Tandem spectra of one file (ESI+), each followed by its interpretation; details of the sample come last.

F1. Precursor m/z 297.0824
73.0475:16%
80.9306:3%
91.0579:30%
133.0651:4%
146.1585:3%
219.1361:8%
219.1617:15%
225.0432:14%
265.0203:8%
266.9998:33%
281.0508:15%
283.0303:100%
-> Probably not a sample metabolite as such: iron adduct ion, FeC10H25O4S+. (p = 0.68). Observed at 5.4 min.

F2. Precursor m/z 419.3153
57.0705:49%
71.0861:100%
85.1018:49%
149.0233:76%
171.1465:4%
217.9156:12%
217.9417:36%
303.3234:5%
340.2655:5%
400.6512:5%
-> Likely formula C26H42O4 ([M+H]+, ion C26H43O4+). Class: Benzene and substituted derivatives. (p = 0.95). Observed at 6.0 min.
Fragment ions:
149.0233: C8H5O3+
85.1018: C6H13+
71.0861: C5H11+
57.0705: C4H9+
Ranked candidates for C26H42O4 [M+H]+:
Diisononyl phthalate, CC(C)CCCCCCOC(=O)c1ccccc1C(=O)OCCCCCCC(C)C 0.30
Bis(3,5,5-trimethylhexyl) phthalate, CC(CCOC(=O)c1ccccc1C(=O)OCCC(C)CC(C)(C)C)CC(C)(C)C 0.05
bis(2,4-dimethylheptyl) benzene-1,2-dicarboxylate, CCCC(C)CC(C)COC(=O)c1ccccc1C(=O)OCC(C)CC(C)CCC 0.03
none of these 0.62

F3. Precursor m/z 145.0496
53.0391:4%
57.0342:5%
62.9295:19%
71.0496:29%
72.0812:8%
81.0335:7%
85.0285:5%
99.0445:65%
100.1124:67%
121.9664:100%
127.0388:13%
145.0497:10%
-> Ion formula C6H9O4+; adduct and structure open. May be an in-source fragment. Some main peaks are unassigned, so the spectrum may be mixed. Observed at 5.4 min.

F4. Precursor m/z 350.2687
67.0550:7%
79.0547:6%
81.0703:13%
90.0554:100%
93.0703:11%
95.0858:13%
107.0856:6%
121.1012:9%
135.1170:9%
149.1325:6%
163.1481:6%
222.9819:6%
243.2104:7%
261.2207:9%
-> A weak lead: FA 18:3 amide of alanine, C21H35NO3, [M+H]+. (p = 0.74). Observed at 5.4 min.
Fragment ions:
243.2104: C18H27+
163.1481: C12H19+
149.1325: C11H17+
135.1170: C10H15+
121.1012: C9H13+
107.0856: C8H11+
95.0858: C7H11+
93.0703: C7H9+
90.0554: C3H8NO2+
81.0703: C6H9+
79.0547: C6H7+
67.0550: C5H7+

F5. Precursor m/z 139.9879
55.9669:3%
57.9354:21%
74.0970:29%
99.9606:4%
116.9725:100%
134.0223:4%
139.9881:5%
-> Likely inorganic or metal-containing ion. This scan alone may not settle the call. (p = 0.78). Observed at 5.3 min.

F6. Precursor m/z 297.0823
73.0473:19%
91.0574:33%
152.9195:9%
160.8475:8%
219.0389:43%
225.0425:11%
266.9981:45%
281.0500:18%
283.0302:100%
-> Probably not a sample metabolite as such: iron adduct ion, FeC10H25O4S+. (p = 0.68). Observed at 5.8 min.

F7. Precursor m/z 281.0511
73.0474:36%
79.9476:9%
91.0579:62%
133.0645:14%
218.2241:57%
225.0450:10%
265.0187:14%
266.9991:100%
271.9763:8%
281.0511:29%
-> Likely siloxane background ion. (p = 0.95). Observed at 5.6 min.

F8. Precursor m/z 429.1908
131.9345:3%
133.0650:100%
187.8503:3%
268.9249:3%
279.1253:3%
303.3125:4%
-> Tentative composition C24H29O7+. (p = 0.68). Observed at 5.5 min.
Fragment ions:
133.0650: C9H9O+

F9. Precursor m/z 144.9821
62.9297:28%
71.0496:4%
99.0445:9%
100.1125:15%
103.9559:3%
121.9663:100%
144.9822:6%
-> Likely inorganic or metal-containing ion. (p = 0.80). Observed at 6.0 min.

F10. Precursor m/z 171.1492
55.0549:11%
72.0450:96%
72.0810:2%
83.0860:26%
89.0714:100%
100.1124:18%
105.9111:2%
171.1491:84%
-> Likely formula C9H18N2O ([M+H]+, ion C9H19N2O+). (p = 0.89). Observed at 5.5 min.
Fragment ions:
171.1491: C9H19N2O+ precursor
100.1124: C6H14N+ (C3H5NO lost)
89.0714: C3H9N2O+ (C6H10 lost)
83.0860: C6H11+ (C3H8N2O lost)
72.0450: C3H6NO+ (C6H13N lost)
55.0549: C4H7+
Ranked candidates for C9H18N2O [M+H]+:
3-Cyclohexyl-1,1-dimethylurea, CN(C)C(=O)NC1CCCCC1 0.28
none of these 0.72

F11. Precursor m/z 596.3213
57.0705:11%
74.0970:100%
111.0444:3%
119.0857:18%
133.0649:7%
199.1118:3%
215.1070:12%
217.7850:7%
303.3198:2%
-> Formula candidates: C34H46NO8+, score 0.76. Top candidate: [M+H]+ of C34H45NO8. Assuming C34H46NO8+: assigned ions: 215.1070 C14H15O2+, 133.0649 C9H9O+, 119.0857 C9H11+, 74.0970 C4H12N+, 57.0705 C4H9+. Observed at 5.7 min.

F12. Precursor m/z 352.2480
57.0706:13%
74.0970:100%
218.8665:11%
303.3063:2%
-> Tentative composition C20H34NO4+. (p = 0.78). Observed at 5.8 min.
Fragment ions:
74.0970: C4H12N+
57.0706: C4H9+

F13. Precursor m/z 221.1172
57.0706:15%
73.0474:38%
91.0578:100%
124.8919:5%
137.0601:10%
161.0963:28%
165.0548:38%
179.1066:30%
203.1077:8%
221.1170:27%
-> Likely formula C13H16O3 ([M+H]+, ion C13H17O3+). Observed at 5.7 min.

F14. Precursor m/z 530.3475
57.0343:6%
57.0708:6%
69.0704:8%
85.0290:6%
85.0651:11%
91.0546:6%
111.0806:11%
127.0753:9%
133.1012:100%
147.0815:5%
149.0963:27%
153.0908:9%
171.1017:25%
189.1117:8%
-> Likely formula C31H44O6 ([M+NH4]+, ion C31H48NO6+). Class: Benzene and substituted derivatives. (p = 0.89). Observed at 6.0 min.
Fragment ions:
189.1117: C9H17O4+
171.1017: C9H15O3+
153.0908: C9H13O2+
149.0963: C10H13O+
147.0815: C10H11O+
133.1012: C10H13+
127.0753: C7H11O2+
111.0806: C7H11O+
91.0546: C7H7+
85.0651: C5H9O+
85.0290: C4H5O2+
69.0704: C5H9+
57.0708: C4H9+
57.0343: C3H5O+

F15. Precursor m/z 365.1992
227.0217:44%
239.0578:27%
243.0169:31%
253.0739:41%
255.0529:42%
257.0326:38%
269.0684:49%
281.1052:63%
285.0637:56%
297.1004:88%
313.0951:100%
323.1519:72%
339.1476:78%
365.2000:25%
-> Probably not a sample metabolite as such: iron adduct ion, FeC16H37O5+. (p = 0.78). Observed at 5.9 min.

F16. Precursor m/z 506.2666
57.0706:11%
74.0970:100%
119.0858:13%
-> Low-mass fragments fit 119.0858 C9H11+, 74.0970 C4H12N+. Observed at 5.8 min.

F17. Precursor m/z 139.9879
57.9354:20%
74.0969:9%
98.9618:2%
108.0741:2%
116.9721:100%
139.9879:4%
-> Likely inorganic or metal-containing ion. This scan alone may not settle the call. (p = 0.78). Observed at 5.7 min.

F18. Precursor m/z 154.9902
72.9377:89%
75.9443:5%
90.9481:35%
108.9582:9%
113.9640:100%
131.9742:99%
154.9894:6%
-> Likely inorganic or metal-containing ion. (p = 0.80). Observed at 6.1 min.

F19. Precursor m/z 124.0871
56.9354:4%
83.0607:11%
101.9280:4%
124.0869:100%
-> Tentative composition C6H10N3+. (p = 0.81). Observed at 5.4 min.
Fragment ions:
124.0869: C6H10N3+ precursor
83.0607: C4H7N2+ (C2H3N lost)

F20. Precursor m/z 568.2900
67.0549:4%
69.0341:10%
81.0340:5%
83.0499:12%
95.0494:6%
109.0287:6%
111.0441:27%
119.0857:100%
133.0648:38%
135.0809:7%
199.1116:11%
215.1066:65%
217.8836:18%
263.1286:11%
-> Tentative composition C32H42NO8+. (p = 0.51). Observed at 5.8 min.
Fragment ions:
263.1286: C15H19O4+
215.1066: C14H15O2+
199.1116: C14H15O+
135.0809: C9H11O+
133.0648: C9H9O+
119.0857: C9H11+
111.0441: C6H7O2+
109.0287: C6H5O2+
95.0494: C6H7O+
83.0499: C5H7O+
81.0340: C5H5O+
69.0341: C4H5O+
67.0549: C5H7+

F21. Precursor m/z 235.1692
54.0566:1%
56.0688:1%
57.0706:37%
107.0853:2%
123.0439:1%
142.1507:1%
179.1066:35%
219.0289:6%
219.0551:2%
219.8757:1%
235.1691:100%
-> Likely 3,5-Ditert-butyl-4-hydroxybenzaldehyde, CC(C)(C)c1cc(C=O)cc(C(C)(C)C)c1O (C15H22O2, [M+H]+). (p = 0.87). Observed at 5.7 min.
Fragment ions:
235.1691: C15H23O2+ precursor
179.1066: C11H15O2+ (piece *c1cc(C=O)cc(C(C)(C)C)c1O)
107.0853: C8H11+
57.0706: C4H9+ (piece *C(C)(C)C)
Ranked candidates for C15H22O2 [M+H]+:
3,5-Ditert-butyl-4-hydroxybenzaldehyde, CC(C)(C)c1cc(C=O)cc(C(C)(C)C)c1O 0.87
3,5-Di-tert-butylsalicylaldehyde, CC(C)(C)c1cc(C=O)c(O)c(C(C)(C)C)c1 0.06
none of these 0.07

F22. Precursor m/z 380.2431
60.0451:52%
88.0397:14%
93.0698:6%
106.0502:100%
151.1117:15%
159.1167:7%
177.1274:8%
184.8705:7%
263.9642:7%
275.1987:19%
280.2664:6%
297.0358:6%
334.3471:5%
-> Likely formula C21H33NO5 ([M+H]+, ion C21H34NO5+). (p = 0.88). Observed at 5.5 min.
Fragment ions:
177.1274: C12H17O+
159.1167: C12H15+
151.1117: C10H15O+
106.0502: C3H8NO3+
93.0698: C7H9+
88.0397: C3H6NO2+
60.0451: C2H6NO+

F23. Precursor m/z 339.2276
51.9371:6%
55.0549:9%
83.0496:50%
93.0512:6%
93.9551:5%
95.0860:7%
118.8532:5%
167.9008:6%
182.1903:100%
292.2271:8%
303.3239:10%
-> Tentative composition C18H31N2O4+. (p = 0.71). Observed at 6.0 min.
Fragment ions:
182.1903: C12H24N+
95.0860: C7H11+
83.0496: C5H7O+
55.0549: C4H7+

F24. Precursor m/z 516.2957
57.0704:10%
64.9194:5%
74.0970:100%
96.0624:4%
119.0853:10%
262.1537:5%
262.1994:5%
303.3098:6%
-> Tentative composition C29H42NO7+. Another ion of the same compound would help confirm this. (p = 0.61). Observed at 5.6 min.
Fragment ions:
119.0853: C9H11+
57.0704: C4H9+

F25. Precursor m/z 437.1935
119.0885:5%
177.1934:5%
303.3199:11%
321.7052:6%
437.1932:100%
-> Tentative composition C24H30NaO6+. This scan alone may not settle the call. Observed at 5.3 min.

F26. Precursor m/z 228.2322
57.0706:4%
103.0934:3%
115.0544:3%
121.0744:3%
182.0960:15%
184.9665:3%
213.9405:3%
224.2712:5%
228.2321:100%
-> Ion formula C14H30NO+; adduct and structure open. This scan alone may not settle the call. Observed at 5.4 min.

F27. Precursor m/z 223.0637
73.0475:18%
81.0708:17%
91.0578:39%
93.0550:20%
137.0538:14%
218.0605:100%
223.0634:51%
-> Likely metal adduct ion. This scan alone may not settle the call. (p = 0.82). Observed at 5.3 min.

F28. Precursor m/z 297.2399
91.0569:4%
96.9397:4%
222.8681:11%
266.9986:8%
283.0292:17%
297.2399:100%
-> Likely siloxane background ion. This scan alone may not settle the call. (p = 0.93). Observed at 6.0 min.

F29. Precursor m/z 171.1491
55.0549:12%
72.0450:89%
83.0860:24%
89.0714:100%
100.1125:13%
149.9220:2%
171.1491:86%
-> Likely formula C9H18N2O ([M+H]+, ion C9H19N2O+). (p = 0.90). Observed at 5.9 min.
Fragment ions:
171.1491: C9H19N2O+ precursor
100.1125: C6H14N+ (C3H5NO lost)
89.0714: C3H9N2O+ (C6H10 lost)
83.0860: C6H11+ (C3H8N2O lost)
72.0450: C3H6NO+ (C6H13N lost)
55.0549: C4H7+
Ranked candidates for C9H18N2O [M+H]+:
3-Cyclohexyl-1,1-dimethylurea, CN(C)C(=O)NC1CCCCC1 0.28
none of these 0.72

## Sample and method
Listed for the study as a whole: Botrytis cinerea, Bacillus subtilis
MS platform: Q Exactive HF
Preparation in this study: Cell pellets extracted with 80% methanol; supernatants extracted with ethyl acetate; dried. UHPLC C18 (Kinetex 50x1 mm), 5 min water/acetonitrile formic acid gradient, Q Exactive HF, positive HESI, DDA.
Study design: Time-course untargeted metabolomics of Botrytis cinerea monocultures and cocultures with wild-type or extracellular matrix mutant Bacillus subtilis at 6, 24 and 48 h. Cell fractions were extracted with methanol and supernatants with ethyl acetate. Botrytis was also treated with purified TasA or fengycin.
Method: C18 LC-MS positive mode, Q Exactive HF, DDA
Study: Botrytis-Bacillus - Interaction
Keywords: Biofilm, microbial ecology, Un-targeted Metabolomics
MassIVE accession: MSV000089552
